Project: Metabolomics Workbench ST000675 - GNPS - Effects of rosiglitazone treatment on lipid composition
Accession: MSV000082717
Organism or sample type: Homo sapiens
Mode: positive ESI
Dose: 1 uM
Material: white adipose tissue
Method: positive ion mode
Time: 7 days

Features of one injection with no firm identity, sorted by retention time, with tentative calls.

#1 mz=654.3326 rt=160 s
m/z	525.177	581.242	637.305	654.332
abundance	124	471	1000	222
Ion formula probably C33H54NO8P2+. Confidence 0.51.
Fragment ions: 654.332 C33H54NO8P2+ (precursor) | 637.305 C33H51O8P2+ (loss of NH3) | 581.242 C29H43O8P2+ (loss of C4H11N) | 525.177 C25H35O8P2+ (loss of C8H19N)
Ranked candidates for C33H50O8P2 [M+NH4]+: CC(C)(C)c1ccc(OP2(=O)OCC3(CO2)COP(=O)(Oc2ccc(C(C)(C)C)cc2C(C)(C)C)OC3)c(C(C)(C)C)c1 38% | not listed 62%

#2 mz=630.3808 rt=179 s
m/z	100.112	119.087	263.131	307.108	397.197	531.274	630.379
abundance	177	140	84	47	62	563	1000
By mass alone: 119.087 C9H11+, 100.112 C6H14N+. No confident formula. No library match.

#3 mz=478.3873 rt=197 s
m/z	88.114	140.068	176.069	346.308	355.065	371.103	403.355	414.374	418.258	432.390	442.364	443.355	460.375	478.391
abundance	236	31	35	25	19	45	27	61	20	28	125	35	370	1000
Ion formula probably C29H52NO4+. A better scan would help confirm this. Confidence 0.73.
Fragment ions: 478.391 C29H52NO4+ (precursor) | 460.375 C29H50NO3+ (loss of H2O) | 443.355 C29H47O3+ (loss of H2O + NH3) | 414.374 C28H48NO+ (loss of CH2O2 + H2O) | 403.355 C27H47O2+ (loss of C2H5NO2)

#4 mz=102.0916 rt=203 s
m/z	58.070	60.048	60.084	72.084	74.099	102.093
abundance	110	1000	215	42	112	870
Ion formula probably C5H12NO+.

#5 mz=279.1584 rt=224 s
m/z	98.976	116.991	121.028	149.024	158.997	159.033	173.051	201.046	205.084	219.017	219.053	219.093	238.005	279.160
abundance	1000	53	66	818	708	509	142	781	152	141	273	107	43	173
Reads as calcium adduct ion (CaC10H27N2O4+). Confidence 0.73.

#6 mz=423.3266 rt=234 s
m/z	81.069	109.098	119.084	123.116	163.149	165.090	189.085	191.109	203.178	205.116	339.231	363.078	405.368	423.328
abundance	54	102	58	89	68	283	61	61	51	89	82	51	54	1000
Ion formula probably C29H43O2+.

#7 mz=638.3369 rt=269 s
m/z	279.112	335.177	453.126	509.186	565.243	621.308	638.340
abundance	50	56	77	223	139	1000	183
Ion formula probably C33H54NO7P2+. Confidence 0.59.
Fragment ions: 638.340 C33H54NO7P2+ (precursor) | 621.308 C33H51O7P2+ (loss of NH3) | 509.186 C25H35O7P2+ (loss of C8H19N) | 453.126 C21H27O7P2+ (loss of C12H27N) | 279.112 C8H25O6P2+

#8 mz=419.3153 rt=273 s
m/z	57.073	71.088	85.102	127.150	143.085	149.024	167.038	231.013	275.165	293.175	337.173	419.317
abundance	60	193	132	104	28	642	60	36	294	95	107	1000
[M+H]+ of C26H42O4; probably Diisononyl phthalate, CC(C)CCCCCCOC(=O)c1ccccc1C(=O)OCCCCCCC(C)C or a near isomer. Confidence 0.76.
Fragment ions: 419.317 C26H43O4+ (precursor) | 293.175 C17H25O4+ (loss of C9H18) | 275.165 C17H23O3+ (loss of C9H20O) | 149.024 C8H5O3+ | 143.085 C11H11+ | 127.150 C9H19+ | 85.102 C6H13+
Ranked candidates for C26H42O4 [M+H]+: Diisononyl phthalate, CC(C)CCCCCCOC(=O)c1ccccc1C(=O)OCCCCCCC(C)C 76% | Bis(3,5,5-trimethylhexyl) phthalate, CC(CCOC(=O)c1ccccc1C(=O)OCCC(C)CC(C)(C)C)CC(C)(C)C 8% | not listed 16%

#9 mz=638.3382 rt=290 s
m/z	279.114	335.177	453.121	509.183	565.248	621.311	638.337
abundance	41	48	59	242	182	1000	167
Ion formula probably C33H54NO7P2+. Confidence 0.59.
Fragment ions: 638.337 C33H54NO7P2+ (precursor) | 621.311 C33H51O7P2+ (loss of NH3) | 565.248 C29H43O7P2+ (loss of C4H11N) | 509.183 C25H35O7P2+ (loss of C8H19N) | 453.121 C21H27O7P2+ (loss of C12H27N)
Ranked candidates for C33H50O7P2 [M+NH4]+: CC(C)(C)c1ccc(OP2OCC3(CO2)COP(=O)(Oc2ccc(C(C)(C)C)cc2C(C)(C)C)OC3)c(C(C)(C)C)c1 37% | not listed 63%

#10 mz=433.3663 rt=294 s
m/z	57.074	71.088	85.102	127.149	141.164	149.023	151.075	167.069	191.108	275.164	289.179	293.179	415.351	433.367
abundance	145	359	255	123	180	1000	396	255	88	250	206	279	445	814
Ion formula probably C28H49O3+.

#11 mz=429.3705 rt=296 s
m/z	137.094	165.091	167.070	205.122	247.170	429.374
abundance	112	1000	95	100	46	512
Likely formula C29H48O2 ([M+H]+, ion C29H49O2+). Confidence 0.82.
Fragment ions: 429.374 C29H49O2+ (precursor) | 247.170 C16H23O2+ (loss of C13H26) | 205.122 C13H17O2+ | 165.091 C10H13O2+
Ranked candidates for C29H48O2 [M+H]+: Cc1c(C)c2c(c(C)c1O)CCC(C)(C=CCC(C)CCCC(C)CCCC(C)C)O2 19% | Cc1c(C)c2c(c(C)c1O)CCC(C)(CCCC(C)CCCC(C)CCC1CC1C)O2 5% | C=C(C)C(CCC(C)CCCC(C)C)CCC1(C)CCc2c(C)c(O)c(C)c(C)c2O1 4% | CCCCCCCCCCCCCC=CCC1(C)CCc2c(C)c(O)c(C)c(C)c2O1 3% | not listed 69%

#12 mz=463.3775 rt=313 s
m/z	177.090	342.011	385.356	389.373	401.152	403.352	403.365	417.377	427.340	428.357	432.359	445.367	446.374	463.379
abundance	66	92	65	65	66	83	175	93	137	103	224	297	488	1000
Ion formula probably C27H52NaO4+. Another ion of the same compound would help confirm this. Confidence 0.78.
Fragment ions: 463.379 C27H52NaO4+ (precursor) | 445.367 C27H50NaO3+ (loss of H2O) | 389.373 C25H50NaO+ (loss of C2H2O3) | 177.090 C9H14NaO2+

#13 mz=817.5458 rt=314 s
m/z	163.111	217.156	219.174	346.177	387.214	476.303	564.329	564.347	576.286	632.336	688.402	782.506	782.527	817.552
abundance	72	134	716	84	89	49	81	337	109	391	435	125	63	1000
Likely formula C48H69N3O7 ([M+NH4]+, ion C48H73N4O7+). Confidence 0.71.
Fragment ions: 817.552 C48H73N4O7+ (precursor) | 782.506 C48H68N3O6+ (loss of H2O + NH3) | 688.402 C40H54N3O7+ (loss of C8H19N) | 632.336 C36H46N3O7+ (loss of C12H27N) | 564.347 C33H46N3O5+ | 564.329 C34H46NO6+ | 476.303 C27H42NO6+ | 346.177 C18H24N3O4+ | 219.174 C15H23O+ | 217.156 C10H21N2O3+
Ranked candidates for C48H69N3O7 [M+NH4]+: CC(C)(C)c1cc(Cn2c(=O)n(Cc3cc(C(C)(C)C)c(O)c(C(C)(C)C)c3)c(=O)n(C(O)c3cc(C(C)(C)C)c(O)c(C(C)(C)C)c3)c2=O)cc(C(C)(C)C)c1O (in silico) 12% | CC(C)(C)c1cc(Cn2c(=O)n(Cc3cc(C(C)(C)C)c(O)c(C(C)(C)C)c3)c(=O)n(Cc3cc(C(C)(C)C)c(O)c(C(C)(C)CO)c3)c2=O)cc(C(C)(C)C)c1O (in silico) 4% | not listed 84%

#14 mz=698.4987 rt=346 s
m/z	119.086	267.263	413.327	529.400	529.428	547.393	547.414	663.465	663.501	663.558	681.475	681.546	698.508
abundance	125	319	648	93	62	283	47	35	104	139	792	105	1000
Mass differences fit NH3 to 681.475. By mass alone: 119.086 C9H11+. No confident formula. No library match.

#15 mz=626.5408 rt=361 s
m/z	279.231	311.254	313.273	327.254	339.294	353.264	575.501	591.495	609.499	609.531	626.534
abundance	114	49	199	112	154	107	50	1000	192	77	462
Ion formula probably C37H72NO6+.
Fragment ions: 626.534 C37H72NO6+ (precursor) | 591.495 C37H67O5+ (loss of H2O + NH3) | 327.254 C19H35O4+ | 313.273 C19H37O3+ | 279.231 C18H31O2+

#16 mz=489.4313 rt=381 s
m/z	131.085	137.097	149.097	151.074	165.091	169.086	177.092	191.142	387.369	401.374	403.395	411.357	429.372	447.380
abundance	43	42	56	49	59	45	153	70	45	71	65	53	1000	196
Formula candidates: C32H57O3+ (score 0.72, explains 77%). If right, neutral C32H56O3, [M+H]+. Assuming C32H57O3+: fragments: 447.380 C29H51O3+, 429.372 C29H49O2+, 403.395 C28H51O+, 191.142 C13H19O+, 177.092 C11H13O2+, 169.086 C9H13O3+, 165.091 C10H13O2+, 151.074 C9H11O2+, 149.097 C10H13O+, 137.097 C9H13O+, 131.085 C10H11+. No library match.

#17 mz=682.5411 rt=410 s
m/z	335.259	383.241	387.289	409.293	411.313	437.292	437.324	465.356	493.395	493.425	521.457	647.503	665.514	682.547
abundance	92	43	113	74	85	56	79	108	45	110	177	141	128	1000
Ion formula probably C43H72NO5+. Confidence 0.89.
Fragment ions: 682.547 C43H72NO5+ (precursor) | 665.514 C43H69O5+ (loss of NH3) | 647.503 C43H67O4+ (loss of H2O + NH3) | 521.457 C33H61O4+ (loss of C10H11NO) | 493.425 C31H57O4+ (loss of C12H15NO) | 465.356 C28H49O5+ | 437.324 C26H45O5+ | 411.313 C24H43O5+ | 409.293 C24H41O5+ | 387.289 C25H39O3+ | 335.259 C21H35O3+

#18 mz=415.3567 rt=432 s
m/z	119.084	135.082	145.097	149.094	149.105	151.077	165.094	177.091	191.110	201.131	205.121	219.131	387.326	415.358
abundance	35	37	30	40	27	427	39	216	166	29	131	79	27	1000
By mass alone: 145.097 C6H13N2O2+, 135.082 C9H11O+. No confident formula. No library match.

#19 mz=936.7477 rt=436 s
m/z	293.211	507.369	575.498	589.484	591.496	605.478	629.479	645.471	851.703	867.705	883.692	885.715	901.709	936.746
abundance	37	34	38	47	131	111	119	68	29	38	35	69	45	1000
Mass differences fit H2O + NH3 to 901.709. No confident formula. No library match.

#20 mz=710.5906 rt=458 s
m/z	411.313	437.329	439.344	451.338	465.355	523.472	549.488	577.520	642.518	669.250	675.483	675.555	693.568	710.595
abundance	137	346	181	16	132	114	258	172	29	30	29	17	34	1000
Ion formula probably C42H80NO7+.
Fragment ions: 710.595 C42H80NO7+ (precursor) | 693.568 C42H77O7+ (loss of NH3) | 675.555 C42H75O6+ (loss of H2O + NH3) | 577.520 C37H69O4+ (loss of C5H11NO3) | 549.488 C35H65O4+ (loss of C7H15NO3) | 523.472 C33H63O4+ (loss of C9H17NO3) | 465.355 C28H49O5+ | 439.344 C26H47O5+ | 437.329 C26H45O5+ | 411.313 C24H43O5+

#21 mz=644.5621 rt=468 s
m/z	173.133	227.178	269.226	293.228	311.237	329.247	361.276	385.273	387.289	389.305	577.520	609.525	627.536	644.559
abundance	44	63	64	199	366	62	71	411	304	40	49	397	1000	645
Ion formula probably C41H74NO4+.
Fragment ions: 644.559 C41H74NO4+ (precursor) | 627.536 C41H71O4+ (loss of NH3) | 609.525 C41H69O3+ (loss of H2O + NH3) | 577.520 C37H69O4+ (loss of C4H5N) | 389.305 C25H41O3+ | 387.289 C25H39O3+ | 361.276 C23H37O3+ | 329.247 C22H33O2+ | 311.237 C22H31O+ | 293.228 C22H29+ | 269.226 C20H29+ | 227.178 C17H23+ | 173.133 C13H17+

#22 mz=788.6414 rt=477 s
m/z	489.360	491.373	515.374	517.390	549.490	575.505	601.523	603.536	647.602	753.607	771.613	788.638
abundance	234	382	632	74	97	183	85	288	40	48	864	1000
Ion formula probably C48H86NO7+. Confidence 0.54.
Fragment ions: 788.638 C48H86NO7+ (precursor) | 771.613 C48H83O7+ (loss of NH3) | 753.607 C48H81O6+ (loss of H2O + NH3) | 647.602 C42H79O4+ (loss of C6H7NO3) | 603.536 C39H71O4+ (loss of C9H15NO3) | 601.523 C39H69O4+ (loss of C9H17NO3) | 575.505 C37H67O4+ | 549.490 C35H65O4+ | 517.390 C32H53O5+ | 515.374 C32H51O5+ | 491.373 C30H51O5+ | 489.360 C30H49O5+

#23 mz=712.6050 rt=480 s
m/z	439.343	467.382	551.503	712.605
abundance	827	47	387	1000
Ion formula probably C42H82NO7+.
Fragment ions: 712.605 C42H82NO7+ (precursor) | 551.503 C35H67O4+ (loss of C7H15NO3) | 439.343 C26H47O5+

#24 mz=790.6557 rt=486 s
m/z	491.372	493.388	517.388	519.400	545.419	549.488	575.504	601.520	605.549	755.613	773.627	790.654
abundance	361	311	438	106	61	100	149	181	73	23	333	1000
Ion formula probably C48H88NO7+.
Fragment ions: 790.654 C48H88NO7+ (precursor) | 773.627 C48H85O7+ (loss of NH3) | 755.613 C48H83O6+ (loss of H2O + NH3) | 605.549 C39H73O4+ (loss of C9H15NO3) | 601.520 C39H69O4+ (loss of C9H19NO3) | 575.504 C37H67O4+ | 549.488 C35H65O4+ | 545.419 C34H57O5+ | 517.388 C32H53O5+ | 493.388 C30H53O5+ | 491.372 C30H51O5+

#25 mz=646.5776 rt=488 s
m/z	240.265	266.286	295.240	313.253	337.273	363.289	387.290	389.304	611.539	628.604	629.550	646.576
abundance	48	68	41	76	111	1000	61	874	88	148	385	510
Ion formula probably C41H76NO4+.
Fragment ions: 646.576 C41H76NO4+ (precursor) | 629.550 C41H73O4+ (loss of NH3) | 611.539 C41H71O3+ (loss of H2O + NH3) | 389.304 C25H41O3+ | 363.289 C23H39O3+ | 337.273 C21H37O3+ | 313.253 C22H33O+ | 295.240 C22H31+ | 266.286 C18H36N+

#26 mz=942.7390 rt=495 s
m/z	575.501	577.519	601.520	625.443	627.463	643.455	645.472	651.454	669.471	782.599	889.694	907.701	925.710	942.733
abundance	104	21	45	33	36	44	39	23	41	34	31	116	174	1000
Ion formula probably C55H101NNaO9+. Another ion of the same compound would help confirm this. Confidence 0.58.
Fragment ions: 942.733 C55H101NNaO9+ (precursor) | 925.710 C55H98NaO9+ (loss of NH3) | 669.471 C39H66NaO7+ | 643.455 C37H64NaO7+ | 627.463 C37H64NaO6+ | 625.443 C37H62NaO6+

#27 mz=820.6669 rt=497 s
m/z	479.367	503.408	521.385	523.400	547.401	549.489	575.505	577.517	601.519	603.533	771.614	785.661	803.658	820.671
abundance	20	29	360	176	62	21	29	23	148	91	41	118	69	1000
Ion formula probably C49H90NO8+. Confidence 0.82.
Fragment ions: 820.671 C49H90NO8+ (precursor) | 771.614 C48H83O7+ (loss of CH7NO) | 603.533 C39H71O4+ | 601.519 C39H69O4+ | 577.517 C37H69O4+ | 575.505 C37H67O4+ | 549.489 C35H65O4+ | 547.401 C33H55O6+ | 523.400 C31H55O6+ | 521.385 C31H53O6+ | 503.408 C32H55O4+

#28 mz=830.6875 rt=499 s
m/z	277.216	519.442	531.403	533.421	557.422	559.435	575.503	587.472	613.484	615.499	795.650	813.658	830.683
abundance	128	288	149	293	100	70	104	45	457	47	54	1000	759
Likely formula C51H88O7 ([M+NH4]+, ion C51H92NO7+). Confidence 0.86.
Fragment ions: 830.683 C51H92NO7+ (precursor) | 813.658 C51H89O7+ (loss of NH3) | 795.650 C51H87O6+ (loss of H2O + NH3) | 615.499 C39H67O5+ | 613.484 C39H65O5+ | 587.472 C37H63O5+ | 575.503 C37H67O4+ | 559.435 C35H59O5+ | 557.422 C35H57O5+ | 533.421 C33H57O5+ | 531.403 C33H55O5+ | 519.442 C33H59O4+ | 277.216 C18H29O2+

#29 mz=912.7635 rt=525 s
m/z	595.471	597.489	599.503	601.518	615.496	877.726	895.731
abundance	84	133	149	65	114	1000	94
Ion formula probably C57H102NO7+.
Fragment ions: 877.726 C57H97O6+ (loss of H2O + NH3) | 615.496 C39H67O5+ | 601.518 C39H69O4+ | 599.503 C39H67O4+ | 597.489 C39H65O4+ | 595.471 C39H63O4+
